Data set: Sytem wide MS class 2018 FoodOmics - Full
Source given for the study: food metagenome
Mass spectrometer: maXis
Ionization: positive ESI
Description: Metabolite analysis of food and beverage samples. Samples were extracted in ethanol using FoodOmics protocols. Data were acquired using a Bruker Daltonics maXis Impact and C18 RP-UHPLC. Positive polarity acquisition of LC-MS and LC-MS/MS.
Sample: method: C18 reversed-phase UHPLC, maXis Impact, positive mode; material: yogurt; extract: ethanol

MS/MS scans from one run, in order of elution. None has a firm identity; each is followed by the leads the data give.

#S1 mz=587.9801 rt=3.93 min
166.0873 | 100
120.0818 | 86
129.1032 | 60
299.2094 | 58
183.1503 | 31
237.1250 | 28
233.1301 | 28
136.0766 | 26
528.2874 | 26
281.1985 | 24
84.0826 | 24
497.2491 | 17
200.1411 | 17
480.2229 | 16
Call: By mass alone: 136.0766 C8H10NO+, 120.0818 C8H10N+. Possible markers: 136.0766 (tyrosine immonium), 120.0818 (phenylalanine immonium). No formula scored well. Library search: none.

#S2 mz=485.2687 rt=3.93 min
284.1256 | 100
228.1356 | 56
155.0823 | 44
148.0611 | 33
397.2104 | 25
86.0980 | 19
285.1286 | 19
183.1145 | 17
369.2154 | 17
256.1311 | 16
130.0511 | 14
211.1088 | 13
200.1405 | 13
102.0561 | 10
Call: By mass alone: 130.0511 C5H8NO3+, 102.0561 C4H8NO2+. No formula scored well. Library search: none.

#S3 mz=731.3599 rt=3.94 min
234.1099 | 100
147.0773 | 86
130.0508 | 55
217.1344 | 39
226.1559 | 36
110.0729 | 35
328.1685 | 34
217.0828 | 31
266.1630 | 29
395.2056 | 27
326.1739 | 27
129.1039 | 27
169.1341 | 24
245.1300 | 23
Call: By mass alone: 130.0508 C5H8NO3+. No formula scored well. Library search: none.

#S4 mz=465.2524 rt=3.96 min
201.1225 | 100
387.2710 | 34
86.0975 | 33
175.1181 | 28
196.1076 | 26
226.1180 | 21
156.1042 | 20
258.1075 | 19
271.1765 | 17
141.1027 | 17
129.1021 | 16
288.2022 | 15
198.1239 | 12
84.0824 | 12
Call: By mass alone: 86.0975 C5H12N+. Possible markers: 86.0975 (leucine or isoleucine immonium). No formula scored well. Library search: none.

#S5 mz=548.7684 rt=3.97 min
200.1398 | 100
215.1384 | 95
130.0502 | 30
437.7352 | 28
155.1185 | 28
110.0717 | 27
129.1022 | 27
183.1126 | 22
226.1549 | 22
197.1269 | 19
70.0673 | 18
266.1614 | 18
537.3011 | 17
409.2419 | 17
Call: By mass alone: 130.0502 C5H8NO3+. No formula scored well. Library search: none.

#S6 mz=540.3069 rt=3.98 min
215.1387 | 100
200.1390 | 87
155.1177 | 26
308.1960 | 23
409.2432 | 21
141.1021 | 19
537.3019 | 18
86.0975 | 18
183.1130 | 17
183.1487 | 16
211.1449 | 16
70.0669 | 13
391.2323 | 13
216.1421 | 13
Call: By mass alone: 86.0975 C5H12N+. Possible markers: 86.0975 (leucine or isoleucine immonium). Ranked ion formulas (unconfirmed): C30H42N3O6+ (80% of fragment height). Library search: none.

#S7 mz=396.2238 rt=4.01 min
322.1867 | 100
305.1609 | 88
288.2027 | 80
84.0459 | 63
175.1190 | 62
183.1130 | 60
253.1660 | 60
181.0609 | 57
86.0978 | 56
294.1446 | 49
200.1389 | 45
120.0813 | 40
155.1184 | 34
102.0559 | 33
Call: Losses from the precursor: C3H9NO2 to 305.1609. By mass alone: 120.0813 C8H10N+, 102.0559 C4H8NO2+. Possible markers: 120.0813 (phenylalanine immonium). No formula scored well. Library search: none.

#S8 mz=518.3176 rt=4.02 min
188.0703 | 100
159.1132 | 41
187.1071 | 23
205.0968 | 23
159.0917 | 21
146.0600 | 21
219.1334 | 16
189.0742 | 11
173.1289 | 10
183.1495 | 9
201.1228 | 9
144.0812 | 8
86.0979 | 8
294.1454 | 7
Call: By mass alone: 159.0917 C10H11N2+, 144.0812 C10H10N+. Possible markers: 159.0917 (tryptophan immonium). No formula scored well. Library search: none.

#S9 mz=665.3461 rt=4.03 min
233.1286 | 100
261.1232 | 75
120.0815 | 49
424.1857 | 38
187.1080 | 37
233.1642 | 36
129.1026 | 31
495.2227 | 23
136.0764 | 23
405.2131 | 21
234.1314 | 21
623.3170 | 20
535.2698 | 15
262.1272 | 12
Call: By mass alone: 136.0764 C8H10NO+, 120.0815 C8H10N+. Possible markers: 136.0764 (tyrosine immonium), 120.0815 (phenylalanine immonium). No formula scored well. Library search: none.

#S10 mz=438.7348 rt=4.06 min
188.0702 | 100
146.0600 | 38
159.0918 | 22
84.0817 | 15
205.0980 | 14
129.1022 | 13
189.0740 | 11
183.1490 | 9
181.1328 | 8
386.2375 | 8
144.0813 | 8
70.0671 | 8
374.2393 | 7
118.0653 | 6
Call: By mass alone: 159.0918 C10H11N2+, 144.0813 C10H10N+, 84.0817 C5H10N+. Possible markers: 159.0918 (tryptophan immonium). No formula scored well. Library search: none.

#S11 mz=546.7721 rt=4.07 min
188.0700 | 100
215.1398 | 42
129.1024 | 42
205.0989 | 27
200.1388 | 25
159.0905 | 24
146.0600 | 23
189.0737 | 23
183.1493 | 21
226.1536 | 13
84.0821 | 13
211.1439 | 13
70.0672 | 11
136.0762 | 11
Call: By mass alone: 84.0821 C5H10N+. No formula scored well. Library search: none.

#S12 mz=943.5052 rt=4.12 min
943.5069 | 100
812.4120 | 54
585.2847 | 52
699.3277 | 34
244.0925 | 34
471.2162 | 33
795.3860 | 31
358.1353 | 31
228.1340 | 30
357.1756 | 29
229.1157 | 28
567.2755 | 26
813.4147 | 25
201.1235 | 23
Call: Assigned ions: 795.3860 C30H55N10O15+, 201.1235 C9H17N2O3+. Best ion formula, uncertain: C41H71N10O15+.

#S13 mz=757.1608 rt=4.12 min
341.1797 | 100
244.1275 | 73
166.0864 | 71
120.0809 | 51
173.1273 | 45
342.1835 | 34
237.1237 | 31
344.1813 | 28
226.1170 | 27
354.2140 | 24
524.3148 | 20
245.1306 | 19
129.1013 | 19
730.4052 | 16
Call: By mass alone: 120.0809 C8H10N+. Possible markers: 120.0809 (phenylalanine immonium). No formula scored well. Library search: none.

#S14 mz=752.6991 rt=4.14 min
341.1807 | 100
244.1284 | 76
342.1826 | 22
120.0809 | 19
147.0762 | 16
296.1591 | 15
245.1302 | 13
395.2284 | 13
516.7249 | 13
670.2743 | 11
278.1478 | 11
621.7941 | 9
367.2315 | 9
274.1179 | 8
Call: By mass alone: 147.0762 C5H11N2O3+, 120.0809 C8H10N+. Possible markers: 120.0809 (phenylalanine immonium). No formula scored well. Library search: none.

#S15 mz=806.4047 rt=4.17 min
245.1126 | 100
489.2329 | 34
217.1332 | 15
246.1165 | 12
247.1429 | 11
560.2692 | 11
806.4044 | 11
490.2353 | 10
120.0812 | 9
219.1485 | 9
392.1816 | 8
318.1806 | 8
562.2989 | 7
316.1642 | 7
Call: C41H56N7O10+; most likely C41H55N7O10 as [M+H]+. No structure assigned. Class: Carboxylic acids and derivatives. A better scan would help confirm this.
Chance of each structure for C41H55N7O10 [M+H]+: 0.48 CC(NC(=O)C(NC(=O)C(N)Cc1ccccc1)C(C)C)C(=O)N1CCCC1C(=O)NC(Cc1ccccc1)C(=O)N1CCCC1C(=O)NC(CCC(=O)O)C(=O)O; 0.52 something else
